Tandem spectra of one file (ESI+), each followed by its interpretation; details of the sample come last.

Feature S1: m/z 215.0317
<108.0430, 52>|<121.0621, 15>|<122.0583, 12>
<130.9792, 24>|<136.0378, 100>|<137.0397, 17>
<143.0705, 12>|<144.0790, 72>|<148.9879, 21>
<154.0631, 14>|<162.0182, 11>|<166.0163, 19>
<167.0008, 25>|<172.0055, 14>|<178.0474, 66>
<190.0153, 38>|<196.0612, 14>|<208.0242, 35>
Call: Reads as calcium adduct ion (CaC6H11N2O4+). A better scan would help confirm this. Estimated probability 0.67. Observed at 2.0 min.

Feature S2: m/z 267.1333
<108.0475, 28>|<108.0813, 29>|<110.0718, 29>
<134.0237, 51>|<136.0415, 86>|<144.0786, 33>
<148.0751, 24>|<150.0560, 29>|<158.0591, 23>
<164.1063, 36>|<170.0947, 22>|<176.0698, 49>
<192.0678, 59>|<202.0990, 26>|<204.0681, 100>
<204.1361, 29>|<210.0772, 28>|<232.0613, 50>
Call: Precursor loses C3H9NO2 to 176.0698. Low-mass fragments fit 108.0813 C7H10N+. Observed at 3.2 min.

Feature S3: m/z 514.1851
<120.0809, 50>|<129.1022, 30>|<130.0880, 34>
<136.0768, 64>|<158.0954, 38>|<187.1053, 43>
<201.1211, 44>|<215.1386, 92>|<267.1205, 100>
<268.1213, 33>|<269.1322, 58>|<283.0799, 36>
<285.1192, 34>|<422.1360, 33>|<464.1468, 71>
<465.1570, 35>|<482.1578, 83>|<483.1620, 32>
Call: Precursor loses CH4O to 482.1578. Observed at 3.5 min.

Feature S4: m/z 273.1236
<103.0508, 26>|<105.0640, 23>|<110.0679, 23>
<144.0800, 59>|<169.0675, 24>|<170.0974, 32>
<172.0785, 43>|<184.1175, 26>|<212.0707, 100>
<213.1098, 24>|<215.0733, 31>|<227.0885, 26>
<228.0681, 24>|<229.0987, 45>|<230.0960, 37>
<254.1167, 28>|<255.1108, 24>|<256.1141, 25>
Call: Precursor loses H2O to 255.1108, C5H7NO3 to 144.0800. Low-mass fragments fit 105.0640 C3H9N2O2+. Observed at 3.7 min.

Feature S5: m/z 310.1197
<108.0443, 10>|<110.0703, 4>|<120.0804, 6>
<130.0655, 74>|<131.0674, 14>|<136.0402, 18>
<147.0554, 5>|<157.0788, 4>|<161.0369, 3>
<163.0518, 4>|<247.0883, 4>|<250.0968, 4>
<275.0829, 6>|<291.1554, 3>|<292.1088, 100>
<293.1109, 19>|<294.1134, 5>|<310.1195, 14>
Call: C17H16N3O3+; most likely C17H15N3O3 as [M+H]+. No structure assigned. Estimated probability 0.75. Observed at 3.8 min.

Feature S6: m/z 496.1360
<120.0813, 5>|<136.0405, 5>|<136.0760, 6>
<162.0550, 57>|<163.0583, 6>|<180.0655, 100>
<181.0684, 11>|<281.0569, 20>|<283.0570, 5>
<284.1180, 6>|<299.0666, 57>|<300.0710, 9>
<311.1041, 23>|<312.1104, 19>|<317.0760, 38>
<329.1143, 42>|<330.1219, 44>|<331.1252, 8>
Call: Tentative formulas, best first: C22H27NO10P+, score 0.76; C24H22N3O9+, score 0.14. Top candidate: [M+H]+ of C22H26NO10P. Assuming C22H27NO10P+: peaks explained: 180.0655 C9H10NO3+, 162.0550 C9H8NO2+. Observed at 4.1 min.

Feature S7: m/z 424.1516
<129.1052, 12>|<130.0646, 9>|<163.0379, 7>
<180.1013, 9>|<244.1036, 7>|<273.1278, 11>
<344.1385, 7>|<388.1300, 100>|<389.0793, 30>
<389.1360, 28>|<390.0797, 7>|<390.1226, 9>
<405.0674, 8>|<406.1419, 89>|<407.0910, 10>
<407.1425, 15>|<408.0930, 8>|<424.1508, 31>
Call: Precursor loses H2O to 406.1419, 2 H2O to 388.1300. Observed at 4.2 min.

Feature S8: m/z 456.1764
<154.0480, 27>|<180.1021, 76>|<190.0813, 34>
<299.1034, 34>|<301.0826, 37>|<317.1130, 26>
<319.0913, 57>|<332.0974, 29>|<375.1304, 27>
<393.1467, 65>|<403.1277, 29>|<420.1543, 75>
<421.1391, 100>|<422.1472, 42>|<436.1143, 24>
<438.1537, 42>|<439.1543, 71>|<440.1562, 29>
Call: Best ion formula, uncertain: C23H26N3O7+. Estimated probability 0.57. Observed at 4.4 min.
Possible structures for C23H25N3O7 [M+H]+ (probability): CN(C)c1ccc(O)c2c(O)c3c(cc12)CC1C(N(C)C)C(=O)C(C(N)=O)=C(O)C1(O)C3=O: 19%; NC(=O)C1=C(O)C2=C(O)C3=C(O)c4c(O)ccc(N5CCOCC5)c4CC3CC2C(N)C1=O: 6%; NC(=O)C1=C(O)C2(O)C(=O)C3=C(O)c4c(O)ccc(N5CCCC5)c4CC3CC2C(N)C1=O: 3%; other: 72%

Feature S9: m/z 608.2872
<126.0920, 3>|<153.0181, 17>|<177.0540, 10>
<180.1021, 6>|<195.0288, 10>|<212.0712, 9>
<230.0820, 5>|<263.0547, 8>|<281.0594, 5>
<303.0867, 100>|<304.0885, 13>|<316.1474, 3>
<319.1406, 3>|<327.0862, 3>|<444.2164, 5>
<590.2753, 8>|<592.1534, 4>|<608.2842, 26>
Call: Tentative formulas, best first: C34H42NO9+, score 0.35. Observed at 4.5 min.

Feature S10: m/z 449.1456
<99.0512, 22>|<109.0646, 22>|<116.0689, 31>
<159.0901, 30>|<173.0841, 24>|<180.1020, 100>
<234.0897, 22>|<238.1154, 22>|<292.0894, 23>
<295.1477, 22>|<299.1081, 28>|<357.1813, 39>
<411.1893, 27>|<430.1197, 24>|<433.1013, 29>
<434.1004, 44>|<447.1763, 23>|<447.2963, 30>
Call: Low-mass fragments fit 116.0689 C5H10NO2+. Observed at 4.5 min.

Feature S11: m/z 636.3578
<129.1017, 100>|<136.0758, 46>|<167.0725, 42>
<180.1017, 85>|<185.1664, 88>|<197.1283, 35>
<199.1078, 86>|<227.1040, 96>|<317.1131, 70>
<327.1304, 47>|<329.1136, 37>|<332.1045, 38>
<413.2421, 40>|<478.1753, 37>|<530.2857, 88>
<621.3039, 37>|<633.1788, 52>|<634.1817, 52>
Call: C31H50N5O9+; most likely C31H49N5O9 as [M+H]+. No structure assigned. A better scan would help confirm this. Estimated probability 0.81. Observed at 4.5 min.

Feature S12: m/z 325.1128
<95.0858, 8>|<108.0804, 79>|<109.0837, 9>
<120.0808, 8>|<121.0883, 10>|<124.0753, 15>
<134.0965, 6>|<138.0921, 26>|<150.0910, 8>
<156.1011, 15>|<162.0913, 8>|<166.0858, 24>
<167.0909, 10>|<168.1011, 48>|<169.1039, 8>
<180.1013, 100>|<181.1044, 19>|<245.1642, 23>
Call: The ion is C12H21O10+. A better scan would help confirm this. Much of the strong signal is not assigned to this ion. Observed at 4.7 min.

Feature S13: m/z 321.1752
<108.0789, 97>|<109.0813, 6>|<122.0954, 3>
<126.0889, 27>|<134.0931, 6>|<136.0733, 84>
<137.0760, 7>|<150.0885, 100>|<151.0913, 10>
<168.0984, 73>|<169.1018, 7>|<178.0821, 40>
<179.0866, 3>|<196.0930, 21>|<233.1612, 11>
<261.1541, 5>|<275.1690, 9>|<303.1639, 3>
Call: Tentative formulas, best first: C12H25N4O6+, score 0.09. Observed at 5.1 min.

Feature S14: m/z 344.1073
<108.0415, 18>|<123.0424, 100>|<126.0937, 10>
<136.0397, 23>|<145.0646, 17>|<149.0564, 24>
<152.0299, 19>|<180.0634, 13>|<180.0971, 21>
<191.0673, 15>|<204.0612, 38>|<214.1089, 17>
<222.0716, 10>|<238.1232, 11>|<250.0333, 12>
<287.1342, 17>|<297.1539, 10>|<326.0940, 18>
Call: Tentative formulas, best first: C17H18N3O3S+, score 0.51; C13H18N3O8+, score 0.42. Top candidate: [M+H]+ of C17H17N3O3S. Precursor loses H2O to 326.0940. Observed at 5.3 min.

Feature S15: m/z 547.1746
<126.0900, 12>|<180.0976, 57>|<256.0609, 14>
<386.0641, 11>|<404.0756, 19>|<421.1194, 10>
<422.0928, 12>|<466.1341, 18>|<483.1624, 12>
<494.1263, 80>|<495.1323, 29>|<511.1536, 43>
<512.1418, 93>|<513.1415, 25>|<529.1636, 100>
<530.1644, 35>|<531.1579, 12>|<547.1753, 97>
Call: Tentative formulas, best first: C22H31N2O14+, score 0.24; C26H31N2O9S+, score 0.19. Precursor loses H2O to 529.1636, 2 H2O to 511.1536. Observed at 5.3 min.

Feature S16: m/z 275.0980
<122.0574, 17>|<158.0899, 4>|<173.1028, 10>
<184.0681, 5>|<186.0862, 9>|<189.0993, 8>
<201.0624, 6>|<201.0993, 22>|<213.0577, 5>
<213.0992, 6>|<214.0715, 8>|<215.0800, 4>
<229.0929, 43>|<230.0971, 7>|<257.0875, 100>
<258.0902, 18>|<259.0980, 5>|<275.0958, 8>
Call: Tentative formulas, best first: C9H15N4O6+, score 0.32. Precursor loses H2O to 257.0875, CH2O2 to 229.0929, C2H2O3 to 201.0993. Observed at 5.4 min.

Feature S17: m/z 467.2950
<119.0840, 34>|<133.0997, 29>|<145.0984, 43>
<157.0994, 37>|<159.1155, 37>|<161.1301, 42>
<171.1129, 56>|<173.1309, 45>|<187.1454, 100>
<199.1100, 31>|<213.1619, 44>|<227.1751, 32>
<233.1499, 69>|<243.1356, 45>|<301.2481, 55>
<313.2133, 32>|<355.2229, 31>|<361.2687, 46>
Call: Best ion formula, uncertain: C26H43O7+. Estimated probability 0.59. Observed at 5.5 min.

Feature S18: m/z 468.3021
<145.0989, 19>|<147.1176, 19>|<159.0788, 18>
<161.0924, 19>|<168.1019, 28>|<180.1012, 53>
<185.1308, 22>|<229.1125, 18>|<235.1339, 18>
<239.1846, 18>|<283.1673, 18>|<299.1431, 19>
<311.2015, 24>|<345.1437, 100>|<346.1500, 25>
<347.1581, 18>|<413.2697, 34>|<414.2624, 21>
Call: Best ion formula, uncertain: C27H43NNaO4+. Another ion of the same compound would help confirm this. Estimated probability 0.60. Observed at 5.8 min.

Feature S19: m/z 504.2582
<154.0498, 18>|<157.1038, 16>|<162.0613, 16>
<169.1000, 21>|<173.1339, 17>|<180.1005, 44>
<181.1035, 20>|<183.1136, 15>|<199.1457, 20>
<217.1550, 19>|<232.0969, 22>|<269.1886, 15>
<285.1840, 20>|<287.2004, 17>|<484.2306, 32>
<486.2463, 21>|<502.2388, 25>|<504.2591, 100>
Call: Precursor loses H2O to 486.2463. Observed at 5.9 min.

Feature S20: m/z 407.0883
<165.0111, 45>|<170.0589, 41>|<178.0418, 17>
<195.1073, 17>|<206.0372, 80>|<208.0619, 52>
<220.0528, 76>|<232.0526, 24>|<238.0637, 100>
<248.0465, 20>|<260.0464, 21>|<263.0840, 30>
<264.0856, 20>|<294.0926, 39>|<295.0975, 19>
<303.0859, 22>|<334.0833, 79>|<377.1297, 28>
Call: Best ion formula, uncertain: C21H15N2O7+. Another ion of the same compound would help confirm this. Estimated probability 0.84. Observed at 6.1 min.

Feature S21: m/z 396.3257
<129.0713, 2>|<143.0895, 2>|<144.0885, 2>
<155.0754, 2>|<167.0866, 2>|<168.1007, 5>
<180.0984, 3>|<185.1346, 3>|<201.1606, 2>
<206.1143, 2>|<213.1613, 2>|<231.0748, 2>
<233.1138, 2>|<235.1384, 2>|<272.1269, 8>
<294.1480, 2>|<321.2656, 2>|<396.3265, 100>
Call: Unassigned. Observed at 6.3 min.

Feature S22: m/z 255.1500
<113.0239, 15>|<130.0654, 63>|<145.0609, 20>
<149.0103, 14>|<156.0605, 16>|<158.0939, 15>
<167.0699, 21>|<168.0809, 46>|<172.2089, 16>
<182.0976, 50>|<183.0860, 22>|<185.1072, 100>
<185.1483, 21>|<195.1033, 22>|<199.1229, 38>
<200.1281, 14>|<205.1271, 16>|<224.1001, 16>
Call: Best ion formula, uncertain: C16H19N2O+. Observed at 6.4 min.

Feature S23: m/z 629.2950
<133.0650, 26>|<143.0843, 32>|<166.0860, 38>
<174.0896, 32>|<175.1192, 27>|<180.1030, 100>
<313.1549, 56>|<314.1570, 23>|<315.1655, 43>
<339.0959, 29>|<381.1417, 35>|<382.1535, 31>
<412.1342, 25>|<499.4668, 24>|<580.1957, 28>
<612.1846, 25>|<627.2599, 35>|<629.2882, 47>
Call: Best ion formula, uncertain: C33H42N4NaO7+. Likely class: Tetrapyrroles and derivatives. Another ion of the same compound would help confirm this. Estimated probability 0.87. Observed at 6.4 min.

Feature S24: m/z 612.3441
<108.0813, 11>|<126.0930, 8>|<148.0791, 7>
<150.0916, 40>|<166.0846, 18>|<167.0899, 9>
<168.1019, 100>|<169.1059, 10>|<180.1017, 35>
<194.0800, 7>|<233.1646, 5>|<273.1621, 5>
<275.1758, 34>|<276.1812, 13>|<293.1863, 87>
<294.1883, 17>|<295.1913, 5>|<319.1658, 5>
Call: C33H47N4O7+; most likely C33H46N4O7 as [M+H]+. No structure assigned. The selected precursor is its M+1 isotope peak. Estimated probability 0.77. Observed at 6.5 min.

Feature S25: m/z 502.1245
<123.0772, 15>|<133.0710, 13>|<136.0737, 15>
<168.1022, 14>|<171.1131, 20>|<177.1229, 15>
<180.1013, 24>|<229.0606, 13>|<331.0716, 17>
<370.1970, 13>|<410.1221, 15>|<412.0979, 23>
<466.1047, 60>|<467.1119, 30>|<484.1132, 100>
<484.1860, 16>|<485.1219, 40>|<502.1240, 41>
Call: Tentative formulas, best first: C26H20N3O8+, score 0.36. Precursor loses H2O to 484.1132, 2 H2O to 466.1047. Observed at 6.7 min.

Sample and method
Sample origin: Homo sapiens
MS platform: maXis
Study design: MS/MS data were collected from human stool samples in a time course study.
Method: maXis instrument, MS/MS
Material: stool
Title: Human Stool Study from Human Stool
